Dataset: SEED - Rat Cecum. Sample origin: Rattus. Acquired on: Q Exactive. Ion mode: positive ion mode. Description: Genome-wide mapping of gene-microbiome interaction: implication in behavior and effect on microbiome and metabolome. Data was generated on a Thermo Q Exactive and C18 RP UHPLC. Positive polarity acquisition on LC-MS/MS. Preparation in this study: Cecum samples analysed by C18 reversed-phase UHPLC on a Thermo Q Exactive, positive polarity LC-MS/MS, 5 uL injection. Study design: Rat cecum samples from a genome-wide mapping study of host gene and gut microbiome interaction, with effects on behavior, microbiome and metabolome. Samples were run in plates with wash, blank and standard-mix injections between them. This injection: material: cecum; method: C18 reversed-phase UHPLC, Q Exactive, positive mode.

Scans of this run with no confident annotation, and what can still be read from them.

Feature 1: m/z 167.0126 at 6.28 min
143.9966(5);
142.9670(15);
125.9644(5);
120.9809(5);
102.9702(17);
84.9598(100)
Likely inorganic or metal-containing ion. Estimated probability 0.80.

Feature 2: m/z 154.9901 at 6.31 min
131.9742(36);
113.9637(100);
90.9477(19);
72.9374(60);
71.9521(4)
Likely inorganic or metal-containing ion. Estimated probability 0.80.

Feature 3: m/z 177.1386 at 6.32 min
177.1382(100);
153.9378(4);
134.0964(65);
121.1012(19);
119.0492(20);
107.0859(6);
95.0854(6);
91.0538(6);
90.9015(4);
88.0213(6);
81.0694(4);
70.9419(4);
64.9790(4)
Main product ions: 134.0964 C9H12N+, 121.1012 C9H13+, 107.0859 C8H11+, 95.0854 C7H11+, 91.0538 C7H7+, 81.0694 C6H9+. Ion C11H17N2+, likely [M+H]+ of C11H16N2; structure open. Estimated probability 0.84.
Chance of each structure for C11H16N2 [M+H]+: 1-(3-Methylphenyl)piperazine, Cc1cccc(N2CCNCC2)c1 (19%); 1-(4-methylphenyl)piperazine, Cc1ccc(N2CCNCC2)cc1 (5%); Ortho-Methylphenylpiperazine, Cc1ccccc1N1CCNCC1 (3%); 1-methyl-3-phenylpiperazine, CN1CCNC(c2ccccc2)C1 (3%); not listed (70%)

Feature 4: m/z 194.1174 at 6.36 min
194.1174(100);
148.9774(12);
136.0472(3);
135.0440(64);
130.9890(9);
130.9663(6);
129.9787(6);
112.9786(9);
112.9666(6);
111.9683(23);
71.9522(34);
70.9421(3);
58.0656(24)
Neutral losses: C3H9N to 135.0440. Peaks explained: 135.0440 C8H7O2+, 58.0656 C3H8N+. Ion C11H16NO2+, likely [M]+ of C11H16NO2; structure open. Estimated probability 0.81.
Chance of each structure for C11H16NO2 [M]+: (4-carboxyphenyl)methyl-trimethylazanium, C[N+](C)(C)Cc1ccc(C(=O)O)cc1 (48%); (3-carboxyphenyl)methyl-trimethylazanium, C[N+](C)(C)Cc1cccc(C(=O)O)c1 (3%); not listed (49%)

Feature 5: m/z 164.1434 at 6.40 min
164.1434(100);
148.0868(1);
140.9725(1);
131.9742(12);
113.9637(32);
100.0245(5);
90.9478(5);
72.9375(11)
Likely inorganic or metal-containing ion. A better scan would help confirm this. Estimated probability 0.78.

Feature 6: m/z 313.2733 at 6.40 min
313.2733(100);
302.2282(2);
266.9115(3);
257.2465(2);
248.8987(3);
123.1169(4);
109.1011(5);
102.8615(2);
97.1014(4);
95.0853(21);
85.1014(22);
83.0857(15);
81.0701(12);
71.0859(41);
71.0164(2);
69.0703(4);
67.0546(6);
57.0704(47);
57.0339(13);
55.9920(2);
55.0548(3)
Main product ions: 95.0853 C7H11+, 85.1014 C6H13+, 83.0857 C6H11+, 71.0859 C5H11+, 57.0704 C4H9+, 57.0339 C3H5O+. Likely the lipid MG 16:0 (C19H38O4, [M+H-H2O]+). Estimated probability 0.84.

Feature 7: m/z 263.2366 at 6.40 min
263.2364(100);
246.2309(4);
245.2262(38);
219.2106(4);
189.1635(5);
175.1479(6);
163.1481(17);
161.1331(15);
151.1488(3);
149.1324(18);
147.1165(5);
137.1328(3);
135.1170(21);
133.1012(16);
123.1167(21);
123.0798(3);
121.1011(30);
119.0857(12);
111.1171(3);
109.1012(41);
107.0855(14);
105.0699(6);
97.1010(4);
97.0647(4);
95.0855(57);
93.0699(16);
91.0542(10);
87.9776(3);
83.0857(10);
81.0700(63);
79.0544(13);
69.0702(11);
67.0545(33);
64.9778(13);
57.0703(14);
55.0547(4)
Neutral losses: H2O to 245.2262. Assigned ions: 95.0855 C7H11+, 81.0700 C6H9+. Composition C18H31O+; not identified further. Likely class: Fatty Acyls. Estimated probability 1.00.

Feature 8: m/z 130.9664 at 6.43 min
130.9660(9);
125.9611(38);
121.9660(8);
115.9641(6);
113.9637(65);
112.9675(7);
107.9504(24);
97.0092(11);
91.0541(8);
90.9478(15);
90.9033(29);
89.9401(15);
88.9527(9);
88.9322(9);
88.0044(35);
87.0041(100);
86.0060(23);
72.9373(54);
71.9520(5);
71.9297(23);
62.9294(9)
Likely inorganic or metal-containing ion. Estimated probability 0.80.

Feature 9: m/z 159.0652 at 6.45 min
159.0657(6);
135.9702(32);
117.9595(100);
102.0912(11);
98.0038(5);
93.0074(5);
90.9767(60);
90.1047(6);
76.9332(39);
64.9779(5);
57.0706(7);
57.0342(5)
Likely inorganic or metal-containing ion. Estimated probability 0.80.

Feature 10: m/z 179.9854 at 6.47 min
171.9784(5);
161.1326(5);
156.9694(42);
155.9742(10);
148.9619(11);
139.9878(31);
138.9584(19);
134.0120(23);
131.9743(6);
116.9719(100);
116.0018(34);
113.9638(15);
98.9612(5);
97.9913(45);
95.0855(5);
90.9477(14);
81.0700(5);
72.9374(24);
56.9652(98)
Likely inorganic or metal-containing ion. Estimated probability 0.80.

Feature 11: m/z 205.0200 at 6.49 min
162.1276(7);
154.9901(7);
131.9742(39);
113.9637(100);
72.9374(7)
Likely inorganic or metal-containing ion. Estimated probability 0.80.

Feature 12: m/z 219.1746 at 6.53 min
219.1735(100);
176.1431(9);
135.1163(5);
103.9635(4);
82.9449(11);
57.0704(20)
Ion C15H23O+, likely [M+H]+ of C15H22O; structure open. Estimated probability 0.75.
Chance of each structure for C15H22O [M+H]+: 3,5-Di-tert-butylbenzaldehyde, CC(C)(C)c1cc(C=O)cc(C(C)(C)C)c1 (12%); not listed (88%)

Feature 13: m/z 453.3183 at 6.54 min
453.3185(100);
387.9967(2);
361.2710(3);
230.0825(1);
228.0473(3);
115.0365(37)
Ion C24H46NaO6+, likely [M+Na]+ of C24H46O6; structure open. Estimated probability 0.70.
Chance of each structure for C24H46O6 [M+Na]+: Sorbitan stearate, CCCCCCCCCCCCCCCCCC(=O)OCC(O)C1OCC(O)C1O (15%); not listed (85%)

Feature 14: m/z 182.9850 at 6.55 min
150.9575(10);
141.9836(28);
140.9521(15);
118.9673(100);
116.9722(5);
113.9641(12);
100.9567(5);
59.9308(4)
Likely inorganic or metal-containing ion. Estimated probability 0.80.

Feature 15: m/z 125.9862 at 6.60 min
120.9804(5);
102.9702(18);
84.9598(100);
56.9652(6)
Likely inorganic or metal-containing ion. Estimated probability 0.80.

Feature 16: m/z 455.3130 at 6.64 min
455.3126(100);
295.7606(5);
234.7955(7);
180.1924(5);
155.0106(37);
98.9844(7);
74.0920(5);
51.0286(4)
Tentative composition C27H44NaO4+. Estimated probability 0.62.
Chance of each structure for C27H44O4 [M+Na]+: Chlorogenin, CC1CCC2(OC1)OC1CC3C4CC(O)C5CC(O)CCC5(C)C4CCC3(C)C1C2C (29%); not listed (71%)
